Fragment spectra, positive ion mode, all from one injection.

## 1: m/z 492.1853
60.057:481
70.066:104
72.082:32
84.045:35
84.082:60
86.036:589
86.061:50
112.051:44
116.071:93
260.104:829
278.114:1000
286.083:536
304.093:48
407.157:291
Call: By mass alone: 116.071 C5H10NO2+, 84.082 C5H10N+, 70.066 C4H8N+. RT = 7.3 min

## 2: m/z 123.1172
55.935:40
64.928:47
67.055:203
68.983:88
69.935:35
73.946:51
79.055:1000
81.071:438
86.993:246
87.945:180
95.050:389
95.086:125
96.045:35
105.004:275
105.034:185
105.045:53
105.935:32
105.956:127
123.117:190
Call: Tentative composition C9H15+. This spectrum alone may not be enough to confirm it. Confidence 0.84. RT = 7.1 min.
Peak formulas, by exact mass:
  67.055 C5H7+ (C4H8 lost)
  79.055 C6H7+ (C3H8 lost)
  81.071 C6H9+ (C3H6 lost)
  95.086 C7H11+ (C2H4 lost)
  123.117 C9H15+ precursor

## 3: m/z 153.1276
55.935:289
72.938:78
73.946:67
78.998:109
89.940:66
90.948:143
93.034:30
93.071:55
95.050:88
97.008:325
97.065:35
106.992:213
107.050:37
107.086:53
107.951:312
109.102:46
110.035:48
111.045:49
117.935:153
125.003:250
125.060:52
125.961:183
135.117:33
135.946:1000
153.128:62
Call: Tentative composition C10H17O+. This scan alone may not settle the call. Some main peaks are unassigned, so the spectrum may be mixed. RT = 7.1 min

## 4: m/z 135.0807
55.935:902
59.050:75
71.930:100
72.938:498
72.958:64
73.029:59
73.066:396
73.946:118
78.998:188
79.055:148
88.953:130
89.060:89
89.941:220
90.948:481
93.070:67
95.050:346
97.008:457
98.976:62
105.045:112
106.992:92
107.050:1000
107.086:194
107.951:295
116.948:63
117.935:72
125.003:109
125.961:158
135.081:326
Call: The ion is C9H11O+. This scan alone may not settle the call. Some main peaks are unassigned, so the spectrum may be mixed. RT = 7.1 min

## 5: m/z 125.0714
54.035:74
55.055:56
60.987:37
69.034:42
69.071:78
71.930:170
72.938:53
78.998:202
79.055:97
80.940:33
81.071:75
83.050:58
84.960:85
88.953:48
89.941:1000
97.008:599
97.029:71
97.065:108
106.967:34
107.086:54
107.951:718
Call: Tentative composition C6H9N2O+. This spectrum alone may not be enough to confirm it. Some main peaks are unassigned, so the spectrum may be mixed. RT = 7.3 min

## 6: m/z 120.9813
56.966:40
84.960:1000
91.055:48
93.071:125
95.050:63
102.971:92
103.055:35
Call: Reads as inorganic or metal-containing ion. Confidence 0.80. RT = 7.1 min

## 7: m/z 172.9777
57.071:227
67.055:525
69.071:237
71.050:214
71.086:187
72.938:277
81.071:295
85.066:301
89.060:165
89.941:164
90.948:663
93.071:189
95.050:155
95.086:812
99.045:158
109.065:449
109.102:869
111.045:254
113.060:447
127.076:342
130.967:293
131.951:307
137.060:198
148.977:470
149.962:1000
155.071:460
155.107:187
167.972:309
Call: Neutral losses: C2H2O to 130.967. RT = 7.3 min

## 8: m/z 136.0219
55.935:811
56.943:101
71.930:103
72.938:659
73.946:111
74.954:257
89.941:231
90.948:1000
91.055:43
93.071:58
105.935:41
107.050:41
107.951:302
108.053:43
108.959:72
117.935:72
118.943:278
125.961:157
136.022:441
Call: Reads as inorganic or metal-containing ion. Confidence 0.80. RT = 7.1 min

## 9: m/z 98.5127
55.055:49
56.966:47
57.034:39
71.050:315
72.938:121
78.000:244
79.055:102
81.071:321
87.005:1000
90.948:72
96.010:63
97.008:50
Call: Not annotated. RT = 7.2 min

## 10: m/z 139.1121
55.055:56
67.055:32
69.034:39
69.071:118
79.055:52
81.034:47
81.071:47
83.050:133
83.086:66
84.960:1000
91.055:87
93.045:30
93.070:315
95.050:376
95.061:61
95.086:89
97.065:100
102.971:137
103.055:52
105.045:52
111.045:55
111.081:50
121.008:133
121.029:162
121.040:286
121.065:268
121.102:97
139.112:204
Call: The ion is C9H15O+. Some main peaks are unassigned, so the spectrum may be mixed. RT = 7.1 min

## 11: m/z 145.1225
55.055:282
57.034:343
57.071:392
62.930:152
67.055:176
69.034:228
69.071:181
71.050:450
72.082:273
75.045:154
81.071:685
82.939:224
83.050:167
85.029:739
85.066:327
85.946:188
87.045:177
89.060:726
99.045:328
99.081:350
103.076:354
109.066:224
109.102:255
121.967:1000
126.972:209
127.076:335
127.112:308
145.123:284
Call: Likely formula C8H16O2 ([M+H]+, ion C8H17O2+). Confidence 0.96. RT = 7.1 min.
Peak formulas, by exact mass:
  55.055 C4H7+ (C4H10O2 lost)
  57.034 C3H5O+ (C5H12O lost)
  57.071 C4H9+ (C4H8O2 lost)
  67.055 C5H7+ (C3H10O2 lost)
  69.034 C4H5O+ (C4H12O lost)
  69.071 C5H9+ (C3H8O2 lost)
  71.050 C4H7O+ (C4H10O lost)
  75.045 C3H7O2+ (C5H10 lost)
  81.071 C6H9+ (C2H8O2 lost)
  83.050 C5H7O+ (C3H10O lost)
  85.066 C5H9O+ (C3H8O lost)
  87.045 C4H7O2+ (C4H10 lost)
  99.081 C6H11O+ (C2H6O lost)
  103.076 C5H11O2+ (C3H6 lost)
  109.102 C8H13+ (2 H2O lost)
  127.112 C8H15O+ (H2O lost)
  145.123 C8H17O2+ precursor
Chance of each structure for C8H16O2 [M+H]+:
  octanoate, CCCCCCCC(=O)O (25%)
  5-Methylheptanoic acid, CCC(C)CCCC(=O)O (5%)
  none of these (70%)

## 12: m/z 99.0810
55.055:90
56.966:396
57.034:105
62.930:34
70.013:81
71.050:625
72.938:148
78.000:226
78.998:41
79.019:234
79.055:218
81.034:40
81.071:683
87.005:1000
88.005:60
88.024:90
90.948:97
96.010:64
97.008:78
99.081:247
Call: The ion is C6H11O+. RT = 7.1 min

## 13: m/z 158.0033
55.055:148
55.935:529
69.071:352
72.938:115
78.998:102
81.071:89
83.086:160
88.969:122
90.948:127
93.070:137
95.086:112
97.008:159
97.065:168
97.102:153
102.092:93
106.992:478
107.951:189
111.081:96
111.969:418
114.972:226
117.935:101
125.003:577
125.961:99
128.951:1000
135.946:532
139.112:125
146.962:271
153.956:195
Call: No annotation. RT = 7.1 min

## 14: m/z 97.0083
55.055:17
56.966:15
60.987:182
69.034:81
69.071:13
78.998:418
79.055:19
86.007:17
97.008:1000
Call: Neutral losses: H2O to 78.998, 2 H2O to 60.987. RT = 7.3 min

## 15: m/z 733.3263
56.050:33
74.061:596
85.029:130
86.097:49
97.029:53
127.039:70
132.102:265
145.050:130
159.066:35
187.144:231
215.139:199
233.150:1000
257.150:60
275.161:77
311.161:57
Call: By mass alone: 97.029 C5H5O2+, 85.029 C4H5O2+, 74.061 C3H8NO+. RT = 7.3 min

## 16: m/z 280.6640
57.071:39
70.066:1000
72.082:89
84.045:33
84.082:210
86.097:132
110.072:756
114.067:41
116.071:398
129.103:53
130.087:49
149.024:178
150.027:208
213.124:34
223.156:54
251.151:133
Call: By mass alone: 72.082 C4H10N+, 70.066 C4H8N+. Often a marker: 70.066 (proline immonium); isomers are possible. RT = 7.3 min

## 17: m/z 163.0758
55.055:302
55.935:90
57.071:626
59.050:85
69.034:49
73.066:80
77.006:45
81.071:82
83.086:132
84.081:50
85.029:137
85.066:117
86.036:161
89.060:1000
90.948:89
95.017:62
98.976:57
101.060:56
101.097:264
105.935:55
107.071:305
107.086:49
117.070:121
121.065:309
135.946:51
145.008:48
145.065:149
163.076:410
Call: The ion is C10H11O2+. RT = 7.3 min

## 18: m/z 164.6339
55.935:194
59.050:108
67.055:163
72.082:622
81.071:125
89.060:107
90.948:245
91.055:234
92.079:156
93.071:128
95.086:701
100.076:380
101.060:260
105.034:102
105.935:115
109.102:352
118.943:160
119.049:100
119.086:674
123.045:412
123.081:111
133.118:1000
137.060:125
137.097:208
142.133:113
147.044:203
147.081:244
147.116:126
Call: Unassigned. RT = 7.3 min

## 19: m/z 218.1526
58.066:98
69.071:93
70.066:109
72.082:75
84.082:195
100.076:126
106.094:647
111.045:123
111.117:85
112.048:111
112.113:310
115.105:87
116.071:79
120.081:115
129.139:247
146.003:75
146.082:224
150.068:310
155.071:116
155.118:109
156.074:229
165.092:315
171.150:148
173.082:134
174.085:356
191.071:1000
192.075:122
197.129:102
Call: By mass alone: 146.082 C6H12NO3+, 120.081 C8H10N+, 112.113 C7H14N+, 111.117 C8H15+, 100.076 C5H10NO+, 84.082 C5H10N+, 72.082 C4H10N+, 70.066 C4H8N+, 69.071 C5H9+, 58.066 C3H8N+. Often a marker: 84.082 (lysine or pipecolate immonium); isomers are possible. RT = 7.2 min

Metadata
Organism: Mus musculus
Acquired on: Q-Exactive
Study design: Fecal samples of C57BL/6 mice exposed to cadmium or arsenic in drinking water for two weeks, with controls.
Run details: method: nanoLC Q-Exactive positive DDA; time: 2 weeks exposure; strain: C57BL/6; medium: drinking water; material: feces
Title: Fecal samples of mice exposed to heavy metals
